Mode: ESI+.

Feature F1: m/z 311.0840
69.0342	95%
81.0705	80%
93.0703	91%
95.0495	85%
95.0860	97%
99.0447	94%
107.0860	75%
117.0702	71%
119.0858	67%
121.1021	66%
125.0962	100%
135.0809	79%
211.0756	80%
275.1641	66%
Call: Probably not a sample metabolite as such: calcium adduct ion, CaC16H17NO3+. A better scan would help confirm this. It comes off at 166 s.

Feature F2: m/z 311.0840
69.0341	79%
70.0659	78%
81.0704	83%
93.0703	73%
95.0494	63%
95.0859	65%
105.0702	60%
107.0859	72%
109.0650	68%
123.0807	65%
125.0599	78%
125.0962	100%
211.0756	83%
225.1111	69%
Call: Probably not a sample metabolite as such: calcium adduct ion, CaC16H17NO3+. A better scan would help confirm this. It comes off at 165 s.

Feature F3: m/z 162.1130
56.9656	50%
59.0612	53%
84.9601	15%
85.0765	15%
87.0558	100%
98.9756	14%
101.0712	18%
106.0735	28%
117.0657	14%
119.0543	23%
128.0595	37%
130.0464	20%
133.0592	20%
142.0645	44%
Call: Tentative composition C7H16NO3+. A better scan would help confirm this. Much of the strong signal is not assigned to this ion. It comes off at 166 s.

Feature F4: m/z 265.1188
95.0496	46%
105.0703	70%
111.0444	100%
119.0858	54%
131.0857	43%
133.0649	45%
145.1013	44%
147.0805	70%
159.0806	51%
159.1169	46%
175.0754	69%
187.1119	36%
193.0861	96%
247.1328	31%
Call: Ion formula C13H17N2O4+; adduct and structure open. A better scan would help confirm this. It comes off at 165 s.
Annotated peaks: 193.0861: C11H13O3+ loss of C2H4N2O; 175.0754: C11H11O2+ loss of C2H6N2O2; 159.1169: C12H15+; 159.0806: C11H11O+; 147.0805: C10H11O+; 145.1013: C11H13+; 133.0649: C9H9O+; 131.0857: C10H11+; 119.0858: C9H11+; 111.0444: C6H7O2+; 105.0703: C8H9+; 95.0496: C6H7O+

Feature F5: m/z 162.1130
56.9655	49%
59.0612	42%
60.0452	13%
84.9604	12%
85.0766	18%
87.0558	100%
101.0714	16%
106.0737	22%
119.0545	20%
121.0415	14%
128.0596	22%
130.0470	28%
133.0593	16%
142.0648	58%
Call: Tentative composition C7H16NO3+. A better scan would help confirm this. Much of the strong signal is not assigned to this ion. It comes off at 165 s.

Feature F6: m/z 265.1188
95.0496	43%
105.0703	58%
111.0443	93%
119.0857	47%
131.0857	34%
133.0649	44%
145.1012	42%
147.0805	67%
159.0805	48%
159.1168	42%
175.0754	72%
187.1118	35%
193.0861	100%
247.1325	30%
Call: Ion formula C13H17N2O4+; adduct and structure open. A better scan would help confirm this. It comes off at 166 s.
Annotated peaks: 193.0861: C11H13O3+ loss of C2H4N2O; 175.0754: C11H11O2+ loss of C2H6N2O2; 159.1168: C12H15+; 159.0805: C11H11O+; 147.0805: C10H11O+; 145.1012: C11H13+; 133.0649: C9H9O+; 131.0857: C10H11+; 119.0857: C9H11+; 111.0443: C6H7O2+; 105.0703: C8H9+; 95.0496: C6H7O+

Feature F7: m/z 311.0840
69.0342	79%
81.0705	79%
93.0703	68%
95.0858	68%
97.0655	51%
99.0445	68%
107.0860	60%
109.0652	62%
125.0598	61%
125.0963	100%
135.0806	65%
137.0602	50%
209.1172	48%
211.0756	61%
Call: Probably not a sample metabolite as such: calcium adduct ion, CaC16H17NO3+. A better scan would help confirm this. It comes off at 165 s.

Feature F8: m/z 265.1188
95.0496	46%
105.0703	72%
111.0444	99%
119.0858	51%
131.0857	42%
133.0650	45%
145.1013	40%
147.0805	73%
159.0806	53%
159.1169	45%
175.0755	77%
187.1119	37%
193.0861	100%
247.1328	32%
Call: Ion formula C13H17N2O4+; adduct and structure open. A better scan would help confirm this. It comes off at 165 s.
Annotated peaks: 193.0861: C11H13O3+ loss of C2H4N2O; 175.0755: C11H11O2+ loss of C2H6N2O2; 159.1169: C12H15+; 159.0806: C11H11O+; 147.0805: C10H11O+; 145.1013: C11H13+; 133.0650: C9H9O+; 131.0857: C10H11+; 119.0858: C9H11+; 111.0444: C6H7O2+; 105.0703: C8H9+; 95.0496: C6H7O+

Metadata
Source given for the study: chemicals
Instrument: Q Exactive Plus
Time: 45 min
Material: cyclobenzaprine
Dose: 0.00005 uM
Setting: Metal surface
Project: Swabbing Project Massive Documents data
